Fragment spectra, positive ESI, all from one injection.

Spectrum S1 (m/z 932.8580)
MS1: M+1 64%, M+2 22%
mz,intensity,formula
547.465,12,
575.491,100,C36H65NO4+•
576.502,47,C36H66NO4+
603.521,20,C38H69NO4+•
603.549,8,
631.551,7,
633.396,11,
633.564,22,
633.593,25,
634.565,11,
634.594,11,
635.567,15,
635.597,43,C41H79O4+
635.628,11,
636.594,19,C40H78NO4+
659.590,58,
660.577,9,
660.599,19,
661.609,50,C43H81O4+
662.612,11,
663.611,20,
932.871,42,precursor
Composition C59H114NO6+; not identified further. Likely class: Glycerolipids. This scan alone may not settle the call. Estimated probability 0.97. Retention time: 10.2 min. Energy setting: 20.

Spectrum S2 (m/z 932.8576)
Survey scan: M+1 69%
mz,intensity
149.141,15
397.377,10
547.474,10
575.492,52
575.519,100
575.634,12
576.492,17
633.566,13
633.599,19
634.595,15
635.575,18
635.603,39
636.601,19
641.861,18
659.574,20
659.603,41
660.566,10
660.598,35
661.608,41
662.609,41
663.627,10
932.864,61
Ion formula probably C59H114NO6+. This scan alone may not settle the call. Retention time: 10.2 min. Energy setting: 20.

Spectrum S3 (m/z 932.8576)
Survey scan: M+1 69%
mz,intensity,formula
239.219,7,
245.213,8,
548.466,8,C34H62NO4+
575.499,100,
576.500,42,
576.522,19,C33H70NO6+
603.509,11,
603.532,12,C39H71O4+
633.581,17,C41H77O4+
634.587,16,
635.591,32,
635.619,17,
636.589,31,C40H78NO4+
659.586,91,C42H77NO4+•
659.633,8,C44H83O3+
660.581,23,
660.612,24,C39H82NO6+
661.586,19,
661.626,31,
662.615,20,
663.637,9,
932.856,45,precursor
Ion formula probably C59H114NO6+. Likely class: Glycerolipids. Estimated probability 0.85. Retention time: 10.2 min. Energy setting: 20.

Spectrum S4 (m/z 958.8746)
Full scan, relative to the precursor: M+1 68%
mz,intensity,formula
161.123,8,
263.234,8,
573.484,78,
574.488,24,
574.510,8,
575.496,9,
601.509,51,C38H67NO4+•
602.522,21,
603.493,12,
603.523,7,
659.594,35,C43H79O4+
660.579,8,
660.606,17,C43H80O4+•
661.610,100,C43H81O4+
662.617,41,
682.923,7,
687.547,16,
687.624,79,
688.636,32,C45H84O4+•
689.612,6,C44H81O5+
689.647,10,C45H85O4+
941.861,8,
Composition C61H116NO6+; not identified further. Likely class: Glycerolipids. This scan alone may not settle the call. Estimated probability 0.92. Retention time: 10.2 min. Energy setting: 20.

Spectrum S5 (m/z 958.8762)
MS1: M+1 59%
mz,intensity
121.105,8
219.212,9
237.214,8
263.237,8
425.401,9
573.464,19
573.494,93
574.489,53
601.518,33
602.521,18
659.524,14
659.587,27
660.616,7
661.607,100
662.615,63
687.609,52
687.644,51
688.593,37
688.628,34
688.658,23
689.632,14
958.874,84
Composition C61H116NO6+; not identified further. This scan alone may not settle the call. Retention time: 10.3 min. Energy setting: 20.

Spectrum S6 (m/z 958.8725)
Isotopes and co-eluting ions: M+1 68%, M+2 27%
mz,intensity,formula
109.104,5,
121.106,5,
135.115,6,
217.203,11,
263.231,6,
340.275,10,
573.495,100,
574.496,31,
601.523,22,C39H69O4+
602.518,11,C38H68NO4+
659.580,15,
659.606,9,
660.601,16,C43H80O4+•
661.616,86,C43H81O4+
662.589,20,C42H78O5+•
662.633,27,
687.539,4,
687.621,92,
688.622,19,
688.652,11,
941.891,4,
942.846,6,C60H112NO6+ (CH4 lost)
Ion formula probably C61H116NO6+. Likely class: Glycerolipids. Estimated probability 0.86. Retention time: 10.3 min. Energy setting: 20.

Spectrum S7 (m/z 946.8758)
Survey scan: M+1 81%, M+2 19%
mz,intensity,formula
137.135,8,
237.206,9,
411.375,9,
466.994,9,
550.510,6,
575.475,22,
575.508,89,
576.436,9,
576.505,35,
603.491,9,
603.538,18,C39H71O4+
603.569,11,C40H75O3+
604.531,45,C38H70NO4+
647.591,100,
647.620,78,
648.597,73,C41H78NO4+
649.608,17,
675.633,94,C44H83O4+
676.615,16,
676.643,36,
677.647,6,
946.863,13,
Composition C60H116NO6+; not identified further. Likely class: Glycerolipids. Estimated probability 0.98. Retention time: 10.3 min. Energy setting: 20.

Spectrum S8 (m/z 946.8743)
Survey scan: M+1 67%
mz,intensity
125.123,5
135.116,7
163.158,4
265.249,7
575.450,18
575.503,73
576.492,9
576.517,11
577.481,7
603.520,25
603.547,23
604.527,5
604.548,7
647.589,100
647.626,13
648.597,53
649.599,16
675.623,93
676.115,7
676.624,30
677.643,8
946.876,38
Composition C60H116NO6+; not identified further. This scan alone may not settle the call. Retention time: 10.3 min. Energy setting: 20.

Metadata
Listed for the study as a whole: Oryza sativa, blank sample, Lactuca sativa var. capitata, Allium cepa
Acquired on: Waters Xevo G2 Q-Tof
Sample: tissue: fruit storage parenchyma(fruit flesh); organism: Persea americana
Title: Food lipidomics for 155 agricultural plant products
